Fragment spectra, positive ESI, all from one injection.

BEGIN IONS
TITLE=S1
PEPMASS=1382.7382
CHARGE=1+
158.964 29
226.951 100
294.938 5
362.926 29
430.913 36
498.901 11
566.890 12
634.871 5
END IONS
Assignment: Probably not a sample metabolite as such: salt cluster ion, C20O20F30Na11+. Confidence 0.69. RT 13.6 min.

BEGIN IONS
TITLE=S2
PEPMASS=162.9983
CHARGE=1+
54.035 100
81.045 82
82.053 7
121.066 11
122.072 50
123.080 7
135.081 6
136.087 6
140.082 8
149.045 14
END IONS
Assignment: No confident formula. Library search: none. RT 14.7 min.

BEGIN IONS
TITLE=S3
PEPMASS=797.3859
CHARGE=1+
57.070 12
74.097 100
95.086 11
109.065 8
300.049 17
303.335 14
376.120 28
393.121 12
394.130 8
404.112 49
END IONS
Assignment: Low-mass fragments fit 109.065 C7H9O+, 95.086 C7H11+. No confident formula. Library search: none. RT 11.3 min.

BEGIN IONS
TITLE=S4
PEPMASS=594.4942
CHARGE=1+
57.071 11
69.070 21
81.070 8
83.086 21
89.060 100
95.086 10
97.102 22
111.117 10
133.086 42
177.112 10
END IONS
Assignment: Tentatively CCCCCCCCC=CCCCCCCCCOCCOCCOCCOCCOCCOCCOCCO or a related isomer (C32H64O8, [M+NH4]+). Class: Organooxygen compounds. Confidence 0.61. RT 11.4 min.
Possible structures for C32H64O8 [M+NH4]+ (probability): CCCCCCCCC=CCCCCCCCCOCCOCCOCCOCCOCCOCCOCCO, p=61%; none of these, p=39%

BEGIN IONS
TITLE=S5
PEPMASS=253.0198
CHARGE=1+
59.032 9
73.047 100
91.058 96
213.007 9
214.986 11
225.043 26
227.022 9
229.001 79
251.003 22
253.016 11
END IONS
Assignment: Probably not a sample metabolite as such: iron adduct ion, FeC7H17O4S+. Confidence 0.92. RT 15.3 min.

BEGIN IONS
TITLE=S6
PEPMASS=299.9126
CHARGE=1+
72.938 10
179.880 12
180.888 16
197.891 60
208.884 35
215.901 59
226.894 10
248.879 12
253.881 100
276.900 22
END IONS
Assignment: Reads as inorganic or metal-containing ion. Confidence 0.80. RT 14.0 min.

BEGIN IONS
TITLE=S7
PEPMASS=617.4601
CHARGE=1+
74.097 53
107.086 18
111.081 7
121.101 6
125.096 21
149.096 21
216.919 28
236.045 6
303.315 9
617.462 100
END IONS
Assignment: The ion is C32H66NaO9+. Another ion of the same compound would help confirm this. RT 11.4 min.

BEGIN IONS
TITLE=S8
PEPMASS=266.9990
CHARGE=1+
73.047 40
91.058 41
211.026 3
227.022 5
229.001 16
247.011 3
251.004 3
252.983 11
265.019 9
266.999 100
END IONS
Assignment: Reads as metal adduct ion. Confidence 0.59. RT 15.3 min.

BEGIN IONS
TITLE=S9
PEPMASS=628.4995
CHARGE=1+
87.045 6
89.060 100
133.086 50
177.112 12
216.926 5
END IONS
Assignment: Tentatively CCCCCCCCCCCCCCOCCOCCOCCOCCOCCOCCOCCOCCOCCO or a related isomer (C32H66O10, [M+NH4]+). Class: Organooxygen compounds. Confidence 0.65. RT 10.8 min.
Possible structures for C32H66O10 [M+NH4]+ (probability): CCCCCCCCCCCCCCOCCOCCOCCOCCOCCOCCOCCOCCOCCO, p=65%; none of these, p=35%

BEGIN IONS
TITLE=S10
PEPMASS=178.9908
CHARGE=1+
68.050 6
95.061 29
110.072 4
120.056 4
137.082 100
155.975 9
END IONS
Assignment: No confident formula. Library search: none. RT 14.0 min.

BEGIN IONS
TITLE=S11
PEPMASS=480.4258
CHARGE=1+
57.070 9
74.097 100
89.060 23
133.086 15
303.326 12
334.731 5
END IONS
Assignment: Ion formula probably C26H58NO6+. Class: Organooxygen compounds. Confidence 0.87. RT 10.9 min.

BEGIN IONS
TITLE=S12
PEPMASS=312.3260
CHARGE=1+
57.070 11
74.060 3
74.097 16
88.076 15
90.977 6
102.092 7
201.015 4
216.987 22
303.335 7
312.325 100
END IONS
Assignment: Ion formula probably C20H42NO+. Confidence 0.86. RT 11.8 min.
Possible structures for C20H41NO [M+H]+ (probability): N,N-diethylhexadecanamide, CCCCCCCCCCCCCCCC(=O)N(CC)CC, p=24%; 4-hexadecylmorpholine, CCCCCCCCCCCCCCCCN1CCOCC1, p=11%; Icosanamide, CCCCCCCCCCCCCCCCCCCC(N)=O, p=10%; none of these, p=55%

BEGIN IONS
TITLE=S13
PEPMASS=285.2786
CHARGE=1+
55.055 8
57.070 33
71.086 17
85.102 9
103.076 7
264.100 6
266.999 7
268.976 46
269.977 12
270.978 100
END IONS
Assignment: Ion C18H37O2+, likely [M+H]+ of C18H36O2; structure open. Some main peaks are unassigned, so the spectrum may be mixed. RT 14.8 min.

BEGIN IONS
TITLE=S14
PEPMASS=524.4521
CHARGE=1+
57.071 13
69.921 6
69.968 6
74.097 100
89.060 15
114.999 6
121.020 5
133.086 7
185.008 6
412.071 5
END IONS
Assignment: Low-mass fragments fit 133.086 C6H13O3+, 89.060 C4H9O2+. Commonly read as 89.060 (polyethylene glycol unit), though other structures fit. No confident formula. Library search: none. RT 11.0 min.

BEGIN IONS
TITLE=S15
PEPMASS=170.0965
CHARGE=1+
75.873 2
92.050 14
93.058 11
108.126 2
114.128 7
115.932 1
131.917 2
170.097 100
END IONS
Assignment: Neutral losses: C6H6 to 92.050. Ion formula probably C12H12N+. The call may need more than this one scan. Confidence 0.76. RT 12.4 min.

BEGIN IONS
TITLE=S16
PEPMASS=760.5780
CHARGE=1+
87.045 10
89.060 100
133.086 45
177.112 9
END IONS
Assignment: Tentatively CCCCCCCCCCCCCCOCCOCCOCCOCCOCCOCCOCCOCCOCCOCCOCCOCCO or a related isomer (C38H78O13, [M+NH4]+). Class: Organooxygen compounds. Confidence 0.64. RT 10.8 min.
Possible structures for C38H78O13 [M+NH4]+ (probability): CCCCCCCCCCCCCCOCCOCCOCCOCCOCCOCCOCCOCCOCCOCCOCCOCCO, p=64%; none of these, p=36%

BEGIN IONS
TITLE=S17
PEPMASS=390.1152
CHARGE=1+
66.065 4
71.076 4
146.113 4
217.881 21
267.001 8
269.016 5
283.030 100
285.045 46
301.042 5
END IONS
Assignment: Candidate ion formulas, none certain: C17H21NNaO8+ 0.15. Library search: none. RT 14.2 min.

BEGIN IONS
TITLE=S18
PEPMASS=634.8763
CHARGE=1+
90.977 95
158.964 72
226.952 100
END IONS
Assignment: Reads as inorganic or metal-containing ion. Confidence 0.80. RT 12.2 min.

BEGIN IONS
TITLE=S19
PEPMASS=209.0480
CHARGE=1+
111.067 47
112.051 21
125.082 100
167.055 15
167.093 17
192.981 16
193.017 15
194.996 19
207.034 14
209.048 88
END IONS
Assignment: Low-mass fragments fit 111.067 C4H7N4+. No confident formula. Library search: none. RT 14.2 min.

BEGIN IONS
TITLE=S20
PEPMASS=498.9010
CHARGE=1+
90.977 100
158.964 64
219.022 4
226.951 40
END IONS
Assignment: Probably not a sample metabolite as such: salt cluster ion, C7H3O10F6Na6+. Confidence 0.96. RT 11.6 min.

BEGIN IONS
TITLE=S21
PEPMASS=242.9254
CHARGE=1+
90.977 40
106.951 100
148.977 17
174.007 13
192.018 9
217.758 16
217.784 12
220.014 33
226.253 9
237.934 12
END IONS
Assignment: Probably not a sample metabolite as such: salt cluster ion, C3HO4F3Na2K+. Confidence 0.96. RT 14.0 min.

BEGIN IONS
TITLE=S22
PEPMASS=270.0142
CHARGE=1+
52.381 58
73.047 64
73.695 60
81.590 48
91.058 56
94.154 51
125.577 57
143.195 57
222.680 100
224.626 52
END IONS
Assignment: Reads as siloxane background ion. Confidence 0.95. RT 15.0 min.

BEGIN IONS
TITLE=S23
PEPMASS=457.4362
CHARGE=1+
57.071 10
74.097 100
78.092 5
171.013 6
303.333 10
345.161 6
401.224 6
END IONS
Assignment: Low-mass fragments fit 74.097 C4H12N+. Candidate ion formulas, none certain: C27H57N2O3+ 0.31. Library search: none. RT 11.1 min.

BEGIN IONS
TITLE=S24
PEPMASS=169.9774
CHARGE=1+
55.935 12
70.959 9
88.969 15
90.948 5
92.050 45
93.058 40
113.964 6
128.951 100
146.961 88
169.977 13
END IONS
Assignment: Reads as inorganic or metal-containing ion. Confidence 0.80. RT 14.0 min.

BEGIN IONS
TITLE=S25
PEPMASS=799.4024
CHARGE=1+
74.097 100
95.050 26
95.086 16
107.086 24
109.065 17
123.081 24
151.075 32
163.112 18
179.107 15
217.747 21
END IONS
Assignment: Ion formula probably C42H59N2O13+. Confidence 0.61. RT 11.2 min.

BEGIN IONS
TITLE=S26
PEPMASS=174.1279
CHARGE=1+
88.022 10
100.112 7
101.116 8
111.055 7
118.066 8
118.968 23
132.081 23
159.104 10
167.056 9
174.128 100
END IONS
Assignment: Neutral losses: C3H6 to 132.081, C4H8 to 118.066. [M+H]+ of C12H15N, probably 2,2,4-Trimethyl-1,2-dihydroquinoline, CC1=CC(C)(C)Nc2ccccc21. RT 14.5 min.

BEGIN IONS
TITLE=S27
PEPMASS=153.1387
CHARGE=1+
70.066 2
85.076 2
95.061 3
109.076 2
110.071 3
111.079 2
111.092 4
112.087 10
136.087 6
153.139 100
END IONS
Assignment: Neutral losses: C3H6 to 111.092, C5H8 to 85.076. The ion is C9H17N2+. Another ion of the same compound would help confirm this. RT 11.3 min.

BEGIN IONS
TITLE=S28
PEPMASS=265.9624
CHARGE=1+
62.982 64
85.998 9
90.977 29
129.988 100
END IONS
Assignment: Reads as inorganic or metal-containing ion. Confidence 0.80. RT 12.2 min.

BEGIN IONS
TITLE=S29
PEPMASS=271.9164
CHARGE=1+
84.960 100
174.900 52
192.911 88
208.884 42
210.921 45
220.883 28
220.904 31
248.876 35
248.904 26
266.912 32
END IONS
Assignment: Reads as inorganic or metal-containing ion. Confidence 0.80. RT 14.0 min.

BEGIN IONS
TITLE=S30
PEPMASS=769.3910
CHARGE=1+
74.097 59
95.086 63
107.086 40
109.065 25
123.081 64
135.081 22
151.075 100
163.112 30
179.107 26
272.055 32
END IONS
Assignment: Tentatively CCCNCc1c2c(O)c3c(O)c(C)c4c(c3c1O)C(=O)C(C)(OC=CC(OC)C(C)C(OC(C)=O)C(C)C(O)C(C)C(O)C(C)C=CC=C(C)C(=O)N2)O4 or a related isomer (C41H56N2O12, [M+H]+). Confidence 0.52. RT 11.2 min.
Possible structures for C41H56N2O12 [M+H]+ (probability): CCN(CC)C(=O)COc1cc2c(O)c3c(O)c(C)c4c(c13)C(=O)C(C)(OC=CC(OC)C(C)C(O)C(C)C(O)C(C)C(O)C(C)C=CC=C(C)C(=O)N2)O4, p=29%; CCCNCc1c2c(O)c3c(O)c(C)c4c(c3c1O)C(=O)C(C)(OC=CC(OC)C(C)C(OC(C)=O)C(C)C(O)C(C)C(O)C(C)C=CC=C(C)C(=O)N2)O4, p=7%; none of these, p=64%

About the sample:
Instrument: Q Exactive HF
Preparation in this study: Natural product standards at 5 ug/mL; DDA LC-MS/MS on Q Exactive HF with stepped normalized collision energy 20-30-40.
Material: natural product standards
Run type: standard
Method: DDA, stepped NCE 20-30-40, Q Exactive HF
Dose: 5 ug/mL
Data set: CMFI Mass Spec Seminar Test Data
Repository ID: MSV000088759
